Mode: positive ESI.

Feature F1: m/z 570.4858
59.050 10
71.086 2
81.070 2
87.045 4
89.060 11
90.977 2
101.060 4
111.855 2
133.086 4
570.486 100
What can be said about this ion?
By mass alone: 133.086 C6H13O3+, 89.060 C4H9O2+, 59.050 C3H7O+. Formula: undetermined. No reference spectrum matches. Retention time: 58.6 min.

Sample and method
Organism: Bathymodiolus puteoserpentis
Mass spectrometer: Q Exactive
Preparation in this study: Gill tissue extracted for lipids and secondary metabolites; LC-MS/MS on a Q Exactive.
Sample metadata: material: gill tissue
Dataset: Bathymodiolus comp
Tags: metabolomics
Repository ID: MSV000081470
